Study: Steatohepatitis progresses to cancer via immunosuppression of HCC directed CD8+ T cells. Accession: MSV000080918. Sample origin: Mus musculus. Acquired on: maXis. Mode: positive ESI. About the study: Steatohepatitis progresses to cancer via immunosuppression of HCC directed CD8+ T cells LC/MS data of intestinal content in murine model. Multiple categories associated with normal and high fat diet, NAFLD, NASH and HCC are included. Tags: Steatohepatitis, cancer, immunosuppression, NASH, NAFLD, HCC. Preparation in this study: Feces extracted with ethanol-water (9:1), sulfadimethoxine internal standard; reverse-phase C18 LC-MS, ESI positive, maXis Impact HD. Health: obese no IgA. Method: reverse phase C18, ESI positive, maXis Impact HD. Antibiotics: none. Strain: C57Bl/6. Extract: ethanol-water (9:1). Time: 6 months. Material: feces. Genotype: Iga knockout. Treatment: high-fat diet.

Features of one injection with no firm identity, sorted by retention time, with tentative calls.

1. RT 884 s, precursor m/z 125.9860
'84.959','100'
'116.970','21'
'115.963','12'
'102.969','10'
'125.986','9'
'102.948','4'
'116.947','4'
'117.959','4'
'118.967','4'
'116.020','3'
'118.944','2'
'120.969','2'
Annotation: Likely inorganic or metal-containing ion.

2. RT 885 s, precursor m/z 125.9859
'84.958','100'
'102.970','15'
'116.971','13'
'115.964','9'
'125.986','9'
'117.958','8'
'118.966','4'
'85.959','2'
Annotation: Likely inorganic or metal-containing ion.

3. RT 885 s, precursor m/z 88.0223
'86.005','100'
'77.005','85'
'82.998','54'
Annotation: Ion formula C3H6NS+; adduct and structure open. A better scan would help confirm this.

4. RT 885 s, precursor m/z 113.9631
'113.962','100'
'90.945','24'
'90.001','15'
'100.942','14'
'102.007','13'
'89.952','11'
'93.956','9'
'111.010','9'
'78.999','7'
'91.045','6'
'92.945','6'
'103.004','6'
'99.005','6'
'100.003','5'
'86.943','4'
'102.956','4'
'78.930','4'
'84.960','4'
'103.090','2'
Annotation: Likely iron adduct ion: FeC2H4NO+. A better scan would help confirm this.

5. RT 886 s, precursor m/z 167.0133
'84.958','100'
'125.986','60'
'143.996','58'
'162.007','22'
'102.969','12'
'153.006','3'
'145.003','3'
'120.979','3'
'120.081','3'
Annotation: Likely inorganic or metal-containing ion.

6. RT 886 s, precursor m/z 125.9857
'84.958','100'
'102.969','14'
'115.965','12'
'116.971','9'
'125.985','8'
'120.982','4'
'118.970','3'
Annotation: Likely inorganic or metal-containing ion.

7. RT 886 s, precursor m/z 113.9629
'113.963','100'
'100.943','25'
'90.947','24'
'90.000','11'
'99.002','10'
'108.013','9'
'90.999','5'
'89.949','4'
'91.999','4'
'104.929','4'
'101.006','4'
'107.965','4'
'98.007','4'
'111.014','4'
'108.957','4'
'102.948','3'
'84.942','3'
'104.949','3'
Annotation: Likely iron adduct ion: FeC2H4NO+. A better scan would help confirm this.

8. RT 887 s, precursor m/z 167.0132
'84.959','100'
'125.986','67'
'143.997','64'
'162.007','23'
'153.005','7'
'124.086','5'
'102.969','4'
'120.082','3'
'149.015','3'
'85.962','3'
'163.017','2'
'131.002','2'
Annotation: Likely inorganic or metal-containing ion.

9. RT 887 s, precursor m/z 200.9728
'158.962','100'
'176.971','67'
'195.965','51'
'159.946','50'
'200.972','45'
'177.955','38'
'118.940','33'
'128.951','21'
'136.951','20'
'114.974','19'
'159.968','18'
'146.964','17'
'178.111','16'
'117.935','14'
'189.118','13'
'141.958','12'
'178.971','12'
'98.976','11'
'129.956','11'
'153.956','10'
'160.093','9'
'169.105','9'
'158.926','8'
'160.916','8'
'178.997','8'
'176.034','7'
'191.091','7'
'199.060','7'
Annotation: Likely inorganic or metal-containing ion.

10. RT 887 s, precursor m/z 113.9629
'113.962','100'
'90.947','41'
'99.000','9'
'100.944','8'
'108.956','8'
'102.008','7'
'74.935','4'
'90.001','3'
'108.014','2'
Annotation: Likely inorganic or metal-containing ion.

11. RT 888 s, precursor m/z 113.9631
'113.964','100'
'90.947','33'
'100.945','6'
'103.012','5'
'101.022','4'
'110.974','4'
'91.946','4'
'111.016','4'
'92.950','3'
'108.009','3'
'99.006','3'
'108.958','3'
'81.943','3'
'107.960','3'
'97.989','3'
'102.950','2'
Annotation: Likely iron adduct ion: FeC2H4NO+. A better scan would help confirm this.

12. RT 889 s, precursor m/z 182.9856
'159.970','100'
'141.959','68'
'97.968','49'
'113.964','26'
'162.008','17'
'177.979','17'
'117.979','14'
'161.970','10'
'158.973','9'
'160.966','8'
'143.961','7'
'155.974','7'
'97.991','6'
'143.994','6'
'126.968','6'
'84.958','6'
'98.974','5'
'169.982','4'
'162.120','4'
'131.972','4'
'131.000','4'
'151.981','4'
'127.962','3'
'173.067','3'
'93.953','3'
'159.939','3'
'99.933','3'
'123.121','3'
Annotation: Likely inorganic or metal-containing ion.

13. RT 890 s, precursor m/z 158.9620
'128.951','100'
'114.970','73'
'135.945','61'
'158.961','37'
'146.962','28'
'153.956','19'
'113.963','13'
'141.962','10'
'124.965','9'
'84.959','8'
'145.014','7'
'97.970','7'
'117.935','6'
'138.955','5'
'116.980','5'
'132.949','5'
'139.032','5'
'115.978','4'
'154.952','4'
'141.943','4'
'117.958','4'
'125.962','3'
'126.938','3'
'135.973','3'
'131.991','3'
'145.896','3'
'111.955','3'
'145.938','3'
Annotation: Likely inorganic or metal-containing ion.

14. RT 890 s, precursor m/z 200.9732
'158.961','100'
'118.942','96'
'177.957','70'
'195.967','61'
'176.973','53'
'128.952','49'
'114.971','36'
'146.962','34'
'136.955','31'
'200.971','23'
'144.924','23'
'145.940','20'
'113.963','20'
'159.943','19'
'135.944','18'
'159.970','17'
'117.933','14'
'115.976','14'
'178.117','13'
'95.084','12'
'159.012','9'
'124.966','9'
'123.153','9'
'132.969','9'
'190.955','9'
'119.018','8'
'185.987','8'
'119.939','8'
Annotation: Likely inorganic or metal-containing ion. A better scan would help confirm this.

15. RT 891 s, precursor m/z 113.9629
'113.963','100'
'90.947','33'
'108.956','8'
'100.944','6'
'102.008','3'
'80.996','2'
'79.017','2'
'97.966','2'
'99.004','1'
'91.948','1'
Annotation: Likely inorganic or metal-containing ion.

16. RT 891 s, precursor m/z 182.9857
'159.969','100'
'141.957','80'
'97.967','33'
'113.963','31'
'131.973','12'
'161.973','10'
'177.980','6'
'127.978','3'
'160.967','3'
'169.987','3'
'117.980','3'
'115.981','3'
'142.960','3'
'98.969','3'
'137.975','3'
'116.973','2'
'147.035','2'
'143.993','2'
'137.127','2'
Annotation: Likely inorganic or metal-containing ion.

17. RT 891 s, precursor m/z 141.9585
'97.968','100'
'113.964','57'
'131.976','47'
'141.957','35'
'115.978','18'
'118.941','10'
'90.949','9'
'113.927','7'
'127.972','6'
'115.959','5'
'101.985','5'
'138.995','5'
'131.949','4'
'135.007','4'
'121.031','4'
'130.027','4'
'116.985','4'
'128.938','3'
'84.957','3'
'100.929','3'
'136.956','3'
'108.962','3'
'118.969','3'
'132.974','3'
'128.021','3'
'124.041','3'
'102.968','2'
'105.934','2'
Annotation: Likely inorganic or metal-containing ion.

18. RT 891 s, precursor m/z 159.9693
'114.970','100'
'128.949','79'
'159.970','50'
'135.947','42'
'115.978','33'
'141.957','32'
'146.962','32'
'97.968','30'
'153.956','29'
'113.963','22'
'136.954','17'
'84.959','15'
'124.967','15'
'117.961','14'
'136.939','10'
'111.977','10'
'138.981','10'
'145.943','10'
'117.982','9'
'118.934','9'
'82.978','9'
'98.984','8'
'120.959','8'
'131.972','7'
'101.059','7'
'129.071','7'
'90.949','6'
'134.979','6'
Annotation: Likely inorganic or metal-containing ion.

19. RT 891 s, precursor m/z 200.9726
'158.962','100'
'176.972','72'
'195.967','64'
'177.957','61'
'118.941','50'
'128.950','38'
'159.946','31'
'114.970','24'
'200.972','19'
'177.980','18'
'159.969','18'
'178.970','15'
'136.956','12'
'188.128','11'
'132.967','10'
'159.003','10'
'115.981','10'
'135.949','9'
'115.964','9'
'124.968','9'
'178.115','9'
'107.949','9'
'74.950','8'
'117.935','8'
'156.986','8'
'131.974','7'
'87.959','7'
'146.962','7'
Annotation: Likely inorganic or metal-containing ion.
